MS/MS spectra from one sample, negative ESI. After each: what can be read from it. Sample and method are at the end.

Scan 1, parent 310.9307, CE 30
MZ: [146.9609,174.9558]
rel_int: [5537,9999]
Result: Likely inorganic or metal-containing ion. The spectrum may be mixed. RT = 318 s

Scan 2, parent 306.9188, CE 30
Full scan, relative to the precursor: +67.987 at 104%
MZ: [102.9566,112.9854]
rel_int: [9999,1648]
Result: Likely inorganic or metal-containing ion. RT = 318 s

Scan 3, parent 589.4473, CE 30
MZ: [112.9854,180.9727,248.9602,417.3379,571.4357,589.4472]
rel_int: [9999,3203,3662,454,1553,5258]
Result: Tentative composition C36H61O6-. This ion alone may not settle the call. Much of the strong signal is not assigned to this ion. The spectrum may be mixed. RT = 318 s

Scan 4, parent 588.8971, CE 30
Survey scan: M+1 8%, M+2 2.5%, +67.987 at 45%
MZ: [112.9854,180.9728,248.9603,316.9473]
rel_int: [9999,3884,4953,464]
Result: Likely inorganic or metal-containing ion. RT = 318 s

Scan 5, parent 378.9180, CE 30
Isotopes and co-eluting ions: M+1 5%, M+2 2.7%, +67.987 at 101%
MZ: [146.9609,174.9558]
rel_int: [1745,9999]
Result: Likely inorganic or metal-containing ion. RT = 319 s

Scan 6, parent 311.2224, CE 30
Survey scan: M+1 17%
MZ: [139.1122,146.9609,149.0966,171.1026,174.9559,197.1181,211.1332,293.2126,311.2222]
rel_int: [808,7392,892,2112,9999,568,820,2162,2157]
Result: Tentative composition C18H31O4-. Much of the strong signal is not assigned to this ion. RT = 319 s

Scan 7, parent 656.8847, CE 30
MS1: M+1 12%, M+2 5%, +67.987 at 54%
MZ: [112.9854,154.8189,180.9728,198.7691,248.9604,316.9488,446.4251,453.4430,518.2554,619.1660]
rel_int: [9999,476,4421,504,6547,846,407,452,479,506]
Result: Likely inorganic or metal-containing ion. RT = 319 s

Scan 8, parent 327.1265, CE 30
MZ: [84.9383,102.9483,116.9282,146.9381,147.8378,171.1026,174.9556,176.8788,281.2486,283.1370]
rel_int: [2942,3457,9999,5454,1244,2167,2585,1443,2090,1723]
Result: Probably not a sample metabolite as such: iron adduct ion, FeC15H27O4-. A better scan would help confirm this. RT = 319 s

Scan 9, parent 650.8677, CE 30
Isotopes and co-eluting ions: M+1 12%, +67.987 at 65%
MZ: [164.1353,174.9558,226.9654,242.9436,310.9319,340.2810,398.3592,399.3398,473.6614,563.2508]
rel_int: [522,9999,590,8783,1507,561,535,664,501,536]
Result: Likely inorganic or metal-containing ion. A better scan would help confirm this. RT = 320 s

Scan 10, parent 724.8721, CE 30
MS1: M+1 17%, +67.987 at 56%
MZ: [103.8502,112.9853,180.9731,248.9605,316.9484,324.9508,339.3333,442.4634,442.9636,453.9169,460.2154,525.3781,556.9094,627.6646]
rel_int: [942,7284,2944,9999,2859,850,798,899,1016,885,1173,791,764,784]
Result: Probably not a sample metabolite as such: salt cluster ion, C11H7O18F6Na8-. RT = 320 s

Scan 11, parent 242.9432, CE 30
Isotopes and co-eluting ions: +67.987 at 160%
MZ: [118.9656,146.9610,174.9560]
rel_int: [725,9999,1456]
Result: Likely inorganic or metal-containing ion. A better scan would help confirm this. RT = 320 s

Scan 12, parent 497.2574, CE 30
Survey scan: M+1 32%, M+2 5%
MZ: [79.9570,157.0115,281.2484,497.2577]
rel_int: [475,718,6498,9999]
ann: [null,null,"C18H33O2-","C26H41O7S- precursor"]
Result: C26H41O7S-; most likely C26H42O7S as [M-H]-. No structure assigned. RT = 320 s

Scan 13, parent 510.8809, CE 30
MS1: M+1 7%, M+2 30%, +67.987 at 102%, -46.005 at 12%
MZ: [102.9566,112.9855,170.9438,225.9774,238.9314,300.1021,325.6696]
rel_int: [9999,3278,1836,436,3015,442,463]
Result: Likely inorganic or metal-containing ion. RT = 321 s

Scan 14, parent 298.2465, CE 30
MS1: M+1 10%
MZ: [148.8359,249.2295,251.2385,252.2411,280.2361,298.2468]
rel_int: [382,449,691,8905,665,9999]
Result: The ion is C18H33O3-. What was isolated is the M+1 isotope of that ion. RT = 321 s

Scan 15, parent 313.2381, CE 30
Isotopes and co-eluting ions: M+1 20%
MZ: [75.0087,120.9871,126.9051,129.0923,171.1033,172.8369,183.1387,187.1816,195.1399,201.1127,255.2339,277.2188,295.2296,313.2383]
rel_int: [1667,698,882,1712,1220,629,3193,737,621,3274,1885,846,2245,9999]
ann: ["C2H3O3-",null,null,"C7H13O2- (C11H20O2 lost)","C9H15O3- (C9H18O lost)",null,"C11H19O2- (C7H14O2 lost)",null,"C12H19O2- (C6H14O2 lost)","C10H17O4- (C8H16 lost)","C16H31O2- (C2H2O2 lost)",null,null,"C18H33O4- precursor"]
Result: Likely the lipid FA 18:1;O2 (C18H34O4, [M-H]-). RT = 321 s

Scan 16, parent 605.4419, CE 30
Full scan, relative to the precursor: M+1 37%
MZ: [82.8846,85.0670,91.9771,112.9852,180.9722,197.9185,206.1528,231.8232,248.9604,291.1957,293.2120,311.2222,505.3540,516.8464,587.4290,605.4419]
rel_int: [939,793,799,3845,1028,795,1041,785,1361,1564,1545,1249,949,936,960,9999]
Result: Tentative composition C36H61O7-. RT = 321 s

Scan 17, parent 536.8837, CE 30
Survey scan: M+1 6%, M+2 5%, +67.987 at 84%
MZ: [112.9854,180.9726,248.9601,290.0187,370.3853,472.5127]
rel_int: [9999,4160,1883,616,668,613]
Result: Likely inorganic or metal-containing ion. RT = 321 s

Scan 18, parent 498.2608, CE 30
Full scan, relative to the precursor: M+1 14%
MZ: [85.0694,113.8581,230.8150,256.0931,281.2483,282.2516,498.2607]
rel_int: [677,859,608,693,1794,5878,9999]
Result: Tentative composition C26H41O7S-. What was isolated is the M+1 isotope of that ion. RT = 321 s

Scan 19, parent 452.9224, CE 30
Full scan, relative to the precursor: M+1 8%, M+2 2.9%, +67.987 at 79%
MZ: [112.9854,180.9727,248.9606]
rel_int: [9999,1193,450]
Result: Likely inorganic or metal-containing ion. RT = 322 s

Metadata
Source: Helicoverpa armigera
MS platform: Thermo Fusion Tribrid Orbitrap
Sample: time: early response (0.5-6 h); medium: artificial diet; method: negative mode; material: whole larvae; treatment: artificial diet (control); sample source: Early
Project: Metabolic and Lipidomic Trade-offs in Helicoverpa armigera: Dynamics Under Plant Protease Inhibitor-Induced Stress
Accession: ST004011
